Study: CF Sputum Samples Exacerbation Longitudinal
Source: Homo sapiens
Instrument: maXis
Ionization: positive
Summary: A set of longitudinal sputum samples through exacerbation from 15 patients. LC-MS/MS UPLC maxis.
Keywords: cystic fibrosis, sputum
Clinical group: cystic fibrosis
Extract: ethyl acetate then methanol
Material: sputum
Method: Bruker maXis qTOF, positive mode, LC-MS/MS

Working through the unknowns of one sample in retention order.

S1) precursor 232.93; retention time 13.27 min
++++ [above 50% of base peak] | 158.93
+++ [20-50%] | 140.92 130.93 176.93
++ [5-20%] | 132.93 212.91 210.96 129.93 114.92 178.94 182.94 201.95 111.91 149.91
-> Reads as inorganic or metal-containing ion. Confidence 0.65.

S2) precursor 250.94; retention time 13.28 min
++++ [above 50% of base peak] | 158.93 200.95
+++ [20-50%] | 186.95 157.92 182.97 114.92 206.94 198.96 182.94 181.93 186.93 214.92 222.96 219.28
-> Reads as inorganic or metal-containing ion. Confidence 0.65.

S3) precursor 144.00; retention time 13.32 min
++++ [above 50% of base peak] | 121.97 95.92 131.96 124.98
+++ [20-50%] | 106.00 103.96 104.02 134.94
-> Reads as inorganic or metal-containing ion. Confidence 0.65.

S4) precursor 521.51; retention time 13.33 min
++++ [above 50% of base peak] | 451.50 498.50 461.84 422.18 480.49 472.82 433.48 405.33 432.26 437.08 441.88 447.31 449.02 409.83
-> Reads as inorganic or metal-containing ion. Confidence 0.65.

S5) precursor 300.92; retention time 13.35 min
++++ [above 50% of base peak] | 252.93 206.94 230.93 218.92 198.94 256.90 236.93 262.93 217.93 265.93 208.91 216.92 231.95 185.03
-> Reads as inorganic or metal-containing ion. Confidence 0.65.

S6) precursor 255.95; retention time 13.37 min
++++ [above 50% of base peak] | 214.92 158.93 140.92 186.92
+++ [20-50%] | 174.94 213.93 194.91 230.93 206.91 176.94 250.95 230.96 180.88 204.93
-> Reads as inorganic or metal-containing ion. Confidence 0.65.

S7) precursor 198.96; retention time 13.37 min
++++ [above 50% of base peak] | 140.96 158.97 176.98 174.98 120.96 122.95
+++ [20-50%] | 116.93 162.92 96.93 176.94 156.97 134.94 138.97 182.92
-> Reads as inorganic or metal-containing ion. Confidence 0.65.

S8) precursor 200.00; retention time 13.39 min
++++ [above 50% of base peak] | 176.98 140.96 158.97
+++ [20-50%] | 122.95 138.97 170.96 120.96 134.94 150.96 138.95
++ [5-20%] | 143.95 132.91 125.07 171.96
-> Reads as inorganic or metal-containing ion. Confidence 0.65.

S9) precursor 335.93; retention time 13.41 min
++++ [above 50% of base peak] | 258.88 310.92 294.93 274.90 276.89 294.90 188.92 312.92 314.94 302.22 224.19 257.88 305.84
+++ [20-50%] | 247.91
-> Reads as inorganic or metal-containing ion. Confidence 0.65.

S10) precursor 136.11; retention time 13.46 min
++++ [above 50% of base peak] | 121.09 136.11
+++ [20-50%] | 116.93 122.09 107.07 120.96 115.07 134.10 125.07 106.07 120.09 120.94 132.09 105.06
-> Ion formula C9H14N+; adduct and structure open. A better scan would help confirm this.

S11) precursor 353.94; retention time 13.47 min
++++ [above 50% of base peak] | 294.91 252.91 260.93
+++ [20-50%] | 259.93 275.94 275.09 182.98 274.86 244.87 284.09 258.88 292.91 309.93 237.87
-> Reads as inorganic or metal-containing ion. Confidence 0.65.

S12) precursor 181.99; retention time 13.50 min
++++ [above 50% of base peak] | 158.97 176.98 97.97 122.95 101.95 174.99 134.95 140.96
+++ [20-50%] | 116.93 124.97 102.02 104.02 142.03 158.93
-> Reads as inorganic or metal-containing ion. Confidence 0.65.

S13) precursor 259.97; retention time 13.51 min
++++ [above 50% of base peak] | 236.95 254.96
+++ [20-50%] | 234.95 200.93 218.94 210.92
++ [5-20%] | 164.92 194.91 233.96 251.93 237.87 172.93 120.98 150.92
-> Reads as inorganic or metal-containing ion. Confidence 0.65.

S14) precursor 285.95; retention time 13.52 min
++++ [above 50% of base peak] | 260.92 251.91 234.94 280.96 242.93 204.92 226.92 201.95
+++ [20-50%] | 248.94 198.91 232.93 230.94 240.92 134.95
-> Reads as inorganic or metal-containing ion. Confidence 0.65.

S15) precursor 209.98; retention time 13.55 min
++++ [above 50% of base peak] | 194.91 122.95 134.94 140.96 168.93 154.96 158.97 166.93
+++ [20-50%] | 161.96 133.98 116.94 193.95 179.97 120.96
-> Reads as inorganic or metal-containing ion. Confidence 0.65.

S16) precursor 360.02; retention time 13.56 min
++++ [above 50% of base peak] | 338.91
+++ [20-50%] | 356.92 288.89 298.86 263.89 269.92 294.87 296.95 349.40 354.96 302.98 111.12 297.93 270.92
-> Reads as inorganic or metal-containing ion. Confidence 0.65.

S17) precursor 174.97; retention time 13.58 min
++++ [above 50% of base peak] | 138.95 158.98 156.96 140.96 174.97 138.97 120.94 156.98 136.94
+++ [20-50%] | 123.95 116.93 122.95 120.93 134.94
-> Reads as inorganic or metal-containing ion. Confidence 0.65.

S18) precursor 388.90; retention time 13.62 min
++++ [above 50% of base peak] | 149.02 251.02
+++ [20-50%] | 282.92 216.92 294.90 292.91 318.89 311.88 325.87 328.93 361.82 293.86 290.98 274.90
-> Reads as inorganic or metal-containing ion. Confidence 0.65.

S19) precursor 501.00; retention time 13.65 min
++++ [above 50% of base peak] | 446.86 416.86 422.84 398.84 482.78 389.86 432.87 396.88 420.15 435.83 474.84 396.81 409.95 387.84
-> Reads as inorganic or metal-containing ion. Confidence 0.65.

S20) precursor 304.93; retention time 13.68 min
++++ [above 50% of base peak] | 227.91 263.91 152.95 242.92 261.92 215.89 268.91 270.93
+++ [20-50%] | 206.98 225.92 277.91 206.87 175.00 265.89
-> Reads as inorganic or metal-containing ion. Confidence 0.65.

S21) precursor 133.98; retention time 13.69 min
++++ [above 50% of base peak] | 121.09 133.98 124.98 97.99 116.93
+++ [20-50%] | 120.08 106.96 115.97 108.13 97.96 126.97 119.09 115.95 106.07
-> Reads as inorganic or metal-containing ion. A better scan would help confirm this. Confidence 0.69.

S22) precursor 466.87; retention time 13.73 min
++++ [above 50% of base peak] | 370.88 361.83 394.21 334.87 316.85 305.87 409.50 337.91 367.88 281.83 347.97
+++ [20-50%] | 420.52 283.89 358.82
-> Reads as inorganic or metal-containing ion. Confidence 0.65.

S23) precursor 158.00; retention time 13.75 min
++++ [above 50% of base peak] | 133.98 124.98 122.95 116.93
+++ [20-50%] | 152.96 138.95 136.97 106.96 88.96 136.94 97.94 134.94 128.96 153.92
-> Reads as inorganic or metal-containing ion. Confidence 0.65.

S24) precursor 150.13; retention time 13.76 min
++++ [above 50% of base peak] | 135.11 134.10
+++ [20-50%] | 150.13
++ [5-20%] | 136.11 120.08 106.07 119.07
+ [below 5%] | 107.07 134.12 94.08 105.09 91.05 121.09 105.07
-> Ion formula C10H16N+; adduct and structure open. Likely class: Pyridines and derivatives. A better scan would help confirm this. Confidence 0.91.

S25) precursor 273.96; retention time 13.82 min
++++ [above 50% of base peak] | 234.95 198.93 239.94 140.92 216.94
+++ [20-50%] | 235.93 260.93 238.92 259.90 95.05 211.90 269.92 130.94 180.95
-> Reads as inorganic or metal-containing ion. Confidence 0.65.

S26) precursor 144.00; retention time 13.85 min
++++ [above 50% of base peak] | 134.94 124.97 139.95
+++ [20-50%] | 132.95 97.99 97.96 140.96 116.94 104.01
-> Reads as inorganic or metal-containing ion. Confidence 0.65.

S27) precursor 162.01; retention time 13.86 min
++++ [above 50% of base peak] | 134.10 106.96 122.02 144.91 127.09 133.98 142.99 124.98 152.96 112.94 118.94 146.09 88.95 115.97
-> Reads as inorganic or metal-containing ion. Confidence 0.65.

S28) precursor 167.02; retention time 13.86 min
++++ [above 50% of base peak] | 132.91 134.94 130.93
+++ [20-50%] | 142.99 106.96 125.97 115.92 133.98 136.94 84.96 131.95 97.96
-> Reads as inorganic or metal-containing ion. Confidence 0.65.

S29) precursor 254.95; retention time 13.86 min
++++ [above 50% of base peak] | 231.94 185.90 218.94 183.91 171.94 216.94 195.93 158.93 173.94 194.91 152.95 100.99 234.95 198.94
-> Reads as inorganic or metal-containing ion. Confidence 0.65.
